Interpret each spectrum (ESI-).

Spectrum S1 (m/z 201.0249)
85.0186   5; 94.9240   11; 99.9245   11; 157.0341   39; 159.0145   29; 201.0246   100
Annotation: Losses from the precursor: C2H2O to 159.0145, CO2 to 157.0341. Elutes at 2.3 min. Energy setting: 30.

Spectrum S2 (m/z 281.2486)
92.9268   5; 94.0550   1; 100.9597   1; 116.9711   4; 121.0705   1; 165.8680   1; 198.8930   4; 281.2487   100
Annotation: Tentative composition C18H33O2-. Elutes at 2.3 min. Energy setting: 30.

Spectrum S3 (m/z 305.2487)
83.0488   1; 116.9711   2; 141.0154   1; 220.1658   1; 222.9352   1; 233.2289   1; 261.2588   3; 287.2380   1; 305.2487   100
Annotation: A weak lead: FA 20:3, C20H34O2, [M-H]-. Elutes at 2.3 min. Energy setting: 30.

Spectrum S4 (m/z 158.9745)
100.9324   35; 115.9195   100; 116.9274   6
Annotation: Reads as inorganic or metal-containing ion. Elutes at 2.3 min. Energy setting: 30.

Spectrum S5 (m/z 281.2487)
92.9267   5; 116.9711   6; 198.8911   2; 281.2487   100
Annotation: Ion formula C18H33O2-; adduct and structure open. A better scan would help confirm this. Elutes at 2.3 min. Energy setting: 30.

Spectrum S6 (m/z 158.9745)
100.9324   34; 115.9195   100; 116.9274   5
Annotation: Reads as inorganic or metal-containing ion. Elutes at 2.3 min. Energy setting: 30.

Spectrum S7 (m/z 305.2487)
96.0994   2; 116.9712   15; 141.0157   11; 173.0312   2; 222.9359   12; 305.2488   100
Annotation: Tentative composition C20H33O2-. A better scan would help confirm this. Elutes at 2.4 min. Energy setting: 30.

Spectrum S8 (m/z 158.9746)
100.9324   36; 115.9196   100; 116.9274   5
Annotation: Reads as inorganic or metal-containing ion. Elutes at 2.4 min. Energy setting: 30.

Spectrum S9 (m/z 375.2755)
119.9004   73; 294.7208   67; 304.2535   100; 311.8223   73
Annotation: Tentative composition C20H39O6-. Much of the strong signal is not assigned to this ion. Elutes at 2.4 min. Energy setting: 30.

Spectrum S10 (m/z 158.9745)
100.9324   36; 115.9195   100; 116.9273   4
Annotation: Reads as inorganic or metal-containing ion. Elutes at 2.4 min. Energy setting: 30.

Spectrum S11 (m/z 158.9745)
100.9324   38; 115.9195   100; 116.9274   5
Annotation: Reads as inorganic or metal-containing ion. Elutes at 2.5 min. Energy setting: 30.

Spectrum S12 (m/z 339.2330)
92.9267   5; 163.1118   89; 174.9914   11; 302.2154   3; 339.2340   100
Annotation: Tentative composition C23H31O2-. A better scan would help confirm this. Elutes at 2.5 min. Energy setting: 30.

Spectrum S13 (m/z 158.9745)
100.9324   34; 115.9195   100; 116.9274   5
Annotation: Reads as inorganic or metal-containing ion. Elutes at 2.5 min. Energy setting: 30.

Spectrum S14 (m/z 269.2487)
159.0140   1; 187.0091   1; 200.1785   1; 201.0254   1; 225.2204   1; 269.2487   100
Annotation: Tentative composition C17H33O2-. Elutes at 2.5 min. Energy setting: 30.

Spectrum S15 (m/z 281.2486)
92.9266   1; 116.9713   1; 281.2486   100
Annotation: Reads as inorganic or metal-containing ion. A better scan would help confirm this. Elutes at 2.6 min. Energy setting: 30.

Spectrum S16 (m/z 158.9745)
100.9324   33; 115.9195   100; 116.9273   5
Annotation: Reads as inorganic or metal-containing ion. Elutes at 2.6 min. Energy setting: 30.

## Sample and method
Sample origin: Homo sapiens
Mass spectrometer: Thermo Q Exactive HF hybrid Orbitrap
Run details: time: 12 days; material: iPSC-derived cardiomyocytes; treatment: fatty acid supplementation; mass range: lowmz; method: reversed phase C18, negative mode; genotype: HADHA mutant
Dataset: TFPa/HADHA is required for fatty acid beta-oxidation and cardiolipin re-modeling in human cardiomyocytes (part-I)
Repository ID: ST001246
